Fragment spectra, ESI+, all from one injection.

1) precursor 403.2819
403.2813, 100% C23H40NaO4+ (precursor)
195.2103, 3%
191.1063, 7% C12H15O2+
178.0953, 3%
177.0903, 27% C11H13O2+
163.0737, 5% C10H11O2+
151.0743, 6% C9H11O2+
137.0589, 86% C8H9O2+
125.0204, 4% C4H6NaO3+
111.1132, 2%
109.0610, 6% C5H10NaO+
97.1015, 2%
85.1041, 2%
81.0685, 4% C6H9+
-> Ion formula probably C23H40NaO4+. A better scan would help confirm this. Confidence 0.72. Retention time: 6.9 min.
Ranked candidates for C23H40O4 [M+Na]+: [(5E,12Z)-2-hydroxy-4-oxohenicosa-5,12-dienyl] acetate, CCCCCCCCC=CCCCCCC=CC(=O)CC(O)COC(C)=O 0.14 | something else 0.86

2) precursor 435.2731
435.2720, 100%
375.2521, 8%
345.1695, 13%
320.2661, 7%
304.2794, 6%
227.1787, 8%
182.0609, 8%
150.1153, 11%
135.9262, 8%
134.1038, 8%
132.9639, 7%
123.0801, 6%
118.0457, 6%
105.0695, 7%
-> Ion formula probably C23H40NaO6+. A better scan would help confirm this. Retention time: 6.9 min.

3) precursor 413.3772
413.3799, 11% C29H49O+ (precursor)
295.1256, 2%
150.0975, 10%
149.0959, 100% C10H13O+
145.1027, 2%
109.0977, 3%
97.1013, 5% C7H13+
93.0656, 3%
83.0852, 7% C6H11+
-> Ion formula probably C29H49O+. A better scan would help confirm this. Confidence 0.78. Retention time: 6.9 min.

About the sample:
Organism: Homo sapiens
MS platform: maXis
Extract: methanol-water (1:1)
Clinical group: healthy
Material: feces
Method: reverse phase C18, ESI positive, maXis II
Data set: twin study
